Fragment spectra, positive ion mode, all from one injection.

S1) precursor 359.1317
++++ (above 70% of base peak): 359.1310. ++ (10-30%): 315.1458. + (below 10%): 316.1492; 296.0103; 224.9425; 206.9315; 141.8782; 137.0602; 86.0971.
Fragments with one fitting formula: 137.0602 C8H9O2+, 86.0971 C5H12N+. Commonly read as 86.0971 (leucine or isoleucine immonium), though other structures fit. No formula scored well. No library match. RT = 2.5 min

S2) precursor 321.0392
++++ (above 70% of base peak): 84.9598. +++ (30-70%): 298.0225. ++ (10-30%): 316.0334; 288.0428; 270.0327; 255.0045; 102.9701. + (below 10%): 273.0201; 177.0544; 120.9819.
Probably not a sample metabolite as such: calcium adduct ion, CaC12H13N2O6+. Confidence 0.56. RT = 2.5 min

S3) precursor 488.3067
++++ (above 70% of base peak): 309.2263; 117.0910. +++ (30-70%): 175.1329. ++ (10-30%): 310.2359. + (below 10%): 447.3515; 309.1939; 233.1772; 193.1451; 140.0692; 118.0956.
Ion formula probably C21H46NO11+. Another ion of the same compound would help confirm this. Confidence 0.81. RT = 2.5 min.
Fragment ions: 117.0910: C6H13O2+ | 175.1329: C9H19O3+ | 309.2263: C15H33O6+

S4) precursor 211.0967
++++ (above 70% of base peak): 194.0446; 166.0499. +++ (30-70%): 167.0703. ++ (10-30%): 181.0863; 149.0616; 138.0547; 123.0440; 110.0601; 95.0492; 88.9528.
Composition C11H15O4+; not identified further. This scan alone may not settle the call. Some main peaks are unassigned, so the spectrum may be mixed. RT = 2.5 min

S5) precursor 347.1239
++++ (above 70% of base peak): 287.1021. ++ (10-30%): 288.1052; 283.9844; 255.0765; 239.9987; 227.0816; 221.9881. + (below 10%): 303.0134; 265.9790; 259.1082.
Likely formula C17H18N2O6 ([M+H]+, ion C17H19N2O6+). Confidence 0.81. RT = 2.5 min.
Fragment ions: 227.0816: C13H11N2O2+ | 255.0765: C14H11N2O3+ loss of C3H8O3 | 259.1082: C14H15N2O3+ loss of C3H4O3 | 287.1021: C15H15N2O4+ loss of C2H4O2

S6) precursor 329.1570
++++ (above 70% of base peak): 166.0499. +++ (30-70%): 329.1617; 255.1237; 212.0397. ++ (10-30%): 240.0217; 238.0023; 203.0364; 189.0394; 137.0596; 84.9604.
Ion formula probably C14H26NaO7+. This scan alone may not settle the call. Some main peaks are unassigned, so the spectrum may be mixed. RT = 2.5 min

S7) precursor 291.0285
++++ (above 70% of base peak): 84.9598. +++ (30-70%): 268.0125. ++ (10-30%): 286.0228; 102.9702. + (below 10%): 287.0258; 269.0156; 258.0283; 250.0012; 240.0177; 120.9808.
Probably not a sample metabolite as such: calcium adduct ion, CaC11H11N2O5+. Confidence 0.65. RT = 2.6 min

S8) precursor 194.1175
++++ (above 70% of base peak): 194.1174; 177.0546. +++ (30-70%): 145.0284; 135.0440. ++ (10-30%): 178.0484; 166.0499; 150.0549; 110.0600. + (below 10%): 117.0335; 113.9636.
Ion formula probably C11H16NO2+. Some main peaks are unassigned, so the spectrum may be mixed. RT = 2.6 min

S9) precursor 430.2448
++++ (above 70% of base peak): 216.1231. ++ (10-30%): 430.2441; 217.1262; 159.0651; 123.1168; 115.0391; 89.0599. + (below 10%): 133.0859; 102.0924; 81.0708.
Likely COC(=O)CCC(=O)OCCN1C(C)(C)CC(OC(=O)CCC(=O)OC)CC1(C)C (C21H35NO8, [M+H]+). Likely class: Carboxylic acids and derivatives. Confidence 0.77. RT = 2.6 min.
Ranked candidates for C21H35NO8 [M+H]+: COC(=O)CCC(=O)OCCN1C(C)(C)CC(OC(=O)CCC(=O)OC)CC1(C)C, p=0.77 | not listed, p=0.23
Fragment ions: 81.0708: C6H9+ | 89.0599: C4H9O2+ from *CCC(=O)OC | 115.0391: C5H7O3+ from *C(=O)CCC(=O)OC | 123.1168: C9H15+ | 133.0859: C6H13O3+ | 159.0651: C7H11O4+ from *CCOC(=O)CCC(=O)OC | 216.1231: C10H18NO4+ | 430.2441: precursor

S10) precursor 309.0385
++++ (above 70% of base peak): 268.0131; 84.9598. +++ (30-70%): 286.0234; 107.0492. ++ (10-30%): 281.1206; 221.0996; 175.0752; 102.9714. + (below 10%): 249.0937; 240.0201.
Fragments with one fitting formula: 107.0492 C7H7O+. No formula scored well. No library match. RT = 2.6 min

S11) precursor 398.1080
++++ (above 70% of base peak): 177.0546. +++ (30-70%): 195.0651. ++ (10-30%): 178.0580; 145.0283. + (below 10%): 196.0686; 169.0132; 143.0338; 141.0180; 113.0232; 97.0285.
Ion formula probably C17H20NO10+. Another ion of the same compound would help confirm this. Confidence 0.52. RT = 2.6 min.
Fragment ions: 145.0283: C9H5O2+ | 169.0132: C7H5O5+ | 177.0546: C10H9O3+ | 195.0651: C10H11O4+

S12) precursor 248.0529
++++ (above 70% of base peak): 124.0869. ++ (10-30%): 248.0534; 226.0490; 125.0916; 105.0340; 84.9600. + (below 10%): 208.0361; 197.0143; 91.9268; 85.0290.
Composition C10H11NNaO5+; not identified further. Another ion of the same compound would help confirm this. Some main peaks are unassigned, so the spectrum may be mixed. RT = 2.6 min

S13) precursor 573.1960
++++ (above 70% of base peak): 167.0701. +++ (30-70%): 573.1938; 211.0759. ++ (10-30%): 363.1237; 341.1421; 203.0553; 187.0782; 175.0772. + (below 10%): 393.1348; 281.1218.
Likely formula C27H34O12 ([M+Na]+, ion C27H34NaO12+). Likely class: 2-arylbenzofuran flavonoids. Confidence 0.87. RT = 2.6 min.
Ranked candidates for C27H34O12 [M+Na]+: COc1cc(C2Oc3c(OC)cc(C=CCOC4OC(CO)C(O)C(O)C4O)cc3C2CO)cc(OC)c1O (in silico), p=0.11 | not listed, p=0.89
Fragment ions: 167.0701: C9H11O3+ | 203.0553: C8H11O6+ | 211.0759: C14H11O2+ | 573.1938: precursor

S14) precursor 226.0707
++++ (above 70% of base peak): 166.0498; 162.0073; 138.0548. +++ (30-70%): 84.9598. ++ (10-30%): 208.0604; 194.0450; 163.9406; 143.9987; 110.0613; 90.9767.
Composition C10H12NO5+; not identified further. This scan alone may not settle the call. RT = 2.6 min

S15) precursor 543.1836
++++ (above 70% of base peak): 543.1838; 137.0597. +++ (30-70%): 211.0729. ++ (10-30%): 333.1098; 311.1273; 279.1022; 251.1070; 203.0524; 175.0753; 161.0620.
[M+Na]+ of C26H32O11; a weak lead is COc1cc(C2Oc3c(OC)cc(C=CCOC4OC(CO)C(O)C(O)C4O)cc3C2CO)ccc1O or something close to it. Likely class: 2-arylbenzofuran flavonoids. Confidence 0.52. RT = 2.6 min.
Ranked candidates for C26H32O11 [M+Na]+: COc1cc(C2Oc3c(OC)cc(C=CCOC4OC(CO)C(O)C(O)C4O)cc3C2CO)ccc1O, p=0.35 | Dehydrodiconiferyl alcohol 4-O-beta-D-glucopyranoside, COc1cc(C2Oc3c(OC)cc(C=CCO)cc3C2CO)ccc1OC1OC(CO)C(O)C(O)C1O, p=0.08 | not listed, p=0.57
Fragment ions: 137.0597: C8H9O2+ | 175.0753: C11H11O2+ | 203.0524: C6H12NaO6+ | 211.0729: C12H12NaO2+ | 251.1070: C17H15O2+ | 279.1022: C18H15O3+ | 311.1273: C19H19O4+ | 333.1098: C19H18NaO4+ | 543.1838: precursor

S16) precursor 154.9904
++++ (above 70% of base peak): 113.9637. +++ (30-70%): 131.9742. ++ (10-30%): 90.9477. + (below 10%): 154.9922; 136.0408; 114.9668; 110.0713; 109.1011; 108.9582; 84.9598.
Likely inorganic or metal-containing ion. Confidence 0.80. RT = 2.7 min

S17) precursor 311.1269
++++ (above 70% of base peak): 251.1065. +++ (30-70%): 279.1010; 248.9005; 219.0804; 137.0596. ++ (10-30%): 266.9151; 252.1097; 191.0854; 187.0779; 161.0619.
Ion formula probably C19H19O4+. This scan alone may not settle the call. Confidence 0.75. RT = 2.7 min.
Fragment ions: 137.0596: C8H9O2+ | 191.0854: C15H11+ | 219.0804: C16H11O+ loss of C3H8O3 | 251.1065: C17H15O2+ loss of C2H4O2 | 279.1010: C18H15O3+ loss of CH4O

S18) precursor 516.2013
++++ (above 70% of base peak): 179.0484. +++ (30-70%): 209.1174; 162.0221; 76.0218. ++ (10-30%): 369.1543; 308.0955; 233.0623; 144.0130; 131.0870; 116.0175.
Likely formula C22H33N3O9S ([M+H]+, ion C22H34N3O9S+). Likely class: Carboxylic acids and derivatives. Confidence 0.88. RT = 2.7 min.
Ranked candidates for C22H33N3O9S [M+H]+: CCC=CCC1C(=O)CC(SCC(NC(=O)CCC(N)C(=O)O)C(=O)NCC(=O)O)C1CC(=O)O (in silico), p=0.06 | CCC=CC(SCC(NC(=O)CCC(N)C(=O)O)C(=O)NCC(=O)O)C1C(=O)CCC1CC(=O)O (in silico), p=0.04 | not listed, p=0.90
Fragment ions: 76.0218: C2H6NS+ | 144.0130: CH6NO7+ | 162.0221: C5H8NO3S+ | 209.1174: C12H17O3+ | 308.0955: C15H18NO4S+ | 369.1543: C18H25O8+

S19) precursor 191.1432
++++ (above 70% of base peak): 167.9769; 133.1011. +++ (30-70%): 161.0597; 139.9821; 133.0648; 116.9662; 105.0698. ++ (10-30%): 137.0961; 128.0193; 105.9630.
Composition C13H19O+; not identified further. Some main peaks are unassigned, so the spectrum may be mixed. RT = 2.7 min

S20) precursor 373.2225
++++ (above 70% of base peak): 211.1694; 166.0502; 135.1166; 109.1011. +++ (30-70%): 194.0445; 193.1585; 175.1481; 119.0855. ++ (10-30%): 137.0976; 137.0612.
Ion formula probably C19H33O7+. Confidence 0.63. RT = 2.7 min.
Fragment ions: 109.1011: C8H13+ | 119.0855: C9H11+ | 135.1166: C10H15+ | 175.1481: C13H19+ | 193.1585: C13H21O+ | 211.1694: C13H23O2+

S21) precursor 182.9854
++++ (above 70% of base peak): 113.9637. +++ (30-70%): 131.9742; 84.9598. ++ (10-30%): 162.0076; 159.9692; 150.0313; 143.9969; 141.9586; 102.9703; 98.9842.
Likely inorganic or metal-containing ion. Confidence 0.80. RT = 2.7 min

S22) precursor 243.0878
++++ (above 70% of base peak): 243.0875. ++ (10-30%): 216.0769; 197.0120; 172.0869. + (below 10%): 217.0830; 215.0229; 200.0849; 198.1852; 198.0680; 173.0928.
Likely lumichrome, Cc1cc2nc3[nH]c(=O)[nH]c(=O)c3nc2cc1C (C12H10N4O2, [M+H]+). Likely class: Pteridines and derivatives. Confidence 0.87. RT = 2.7 min.
Ranked candidates for C12H10N4O2 [M+H]+: lumichrome, Cc1cc2nc3[nH]c(=O)[nH]c(=O)c3nc2cc1C, p=0.87 | not listed, p=0.13
Fragment ions: 172.0869: C10H10N3+ loss of C2HNO2 | 216.0769: C11H10N3O2+ loss of HCN | 243.0875: precursor

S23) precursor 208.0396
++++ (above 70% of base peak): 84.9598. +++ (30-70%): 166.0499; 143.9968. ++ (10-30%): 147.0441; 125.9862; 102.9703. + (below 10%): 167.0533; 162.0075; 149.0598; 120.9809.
Probably not a sample metabolite as such: calcium adduct ion, CaC7H10N3O2+. This scan alone may not settle the call. Confidence 0.79. RT = 2.7 min

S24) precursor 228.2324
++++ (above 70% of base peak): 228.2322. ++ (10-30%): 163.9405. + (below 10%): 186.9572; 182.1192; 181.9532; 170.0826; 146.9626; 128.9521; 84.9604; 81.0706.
Likely inorganic or metal-containing ion. Confidence 0.80. RT = 2.7 min

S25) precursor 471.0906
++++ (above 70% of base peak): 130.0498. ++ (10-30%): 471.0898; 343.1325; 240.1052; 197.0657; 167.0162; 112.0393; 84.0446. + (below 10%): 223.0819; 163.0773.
Composition C21H20NaO11+; not identified further. This scan alone may not settle the call. Some main peaks are unassigned, so the spectrum may be mixed. RT = 2.7 min

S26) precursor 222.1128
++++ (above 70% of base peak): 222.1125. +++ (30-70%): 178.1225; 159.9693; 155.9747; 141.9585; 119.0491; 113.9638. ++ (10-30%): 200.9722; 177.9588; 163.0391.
Ion formula probably C12H16NO3+. Some main peaks are unassigned, so the spectrum may be mixed. RT = 2.7 min

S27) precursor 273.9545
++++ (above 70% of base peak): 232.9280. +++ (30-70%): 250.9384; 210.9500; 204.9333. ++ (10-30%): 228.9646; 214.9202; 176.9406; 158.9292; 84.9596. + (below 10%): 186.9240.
Likely inorganic or metal-containing ion. Confidence 0.80. RT = 2.7 min

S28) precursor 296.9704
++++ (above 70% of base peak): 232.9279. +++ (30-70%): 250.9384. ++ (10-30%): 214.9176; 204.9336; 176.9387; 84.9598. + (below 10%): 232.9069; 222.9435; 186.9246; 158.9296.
Likely inorganic or metal-containing ion. Confidence 0.80. RT = 2.8 min

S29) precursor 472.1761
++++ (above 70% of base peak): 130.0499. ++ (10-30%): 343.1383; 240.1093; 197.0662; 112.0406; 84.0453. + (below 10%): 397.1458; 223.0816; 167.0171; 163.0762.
Ion formula probably C20H30N3O8S+. Confidence 0.66. RT = 2.8 min.
Fragment ions: 84.0453: C4H6NO+ | 130.0499: C5H8NO3+ | 163.0762: C10H11O2+ | 197.0662: C6H13O7+ | 343.1383: C16H23O8+

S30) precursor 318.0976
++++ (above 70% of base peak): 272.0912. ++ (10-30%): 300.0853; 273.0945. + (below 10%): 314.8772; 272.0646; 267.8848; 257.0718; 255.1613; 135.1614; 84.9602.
Ion formula probably C16H16NO6+. Another ion of the same compound would help confirm this. Confidence 0.52. RT = 2.8 min.
Fragment ions: 272.0912: C15H14NO4+ loss of CH2O2

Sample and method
Source: Zea mays with Bacillus subtilis
Instrument: Q-Exactive
Study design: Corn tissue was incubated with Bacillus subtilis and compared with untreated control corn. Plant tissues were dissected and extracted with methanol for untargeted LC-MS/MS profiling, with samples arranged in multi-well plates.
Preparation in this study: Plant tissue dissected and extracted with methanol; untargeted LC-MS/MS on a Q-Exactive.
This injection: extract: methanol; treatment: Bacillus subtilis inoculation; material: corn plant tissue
Study: Corn-Bacillus Interaction V
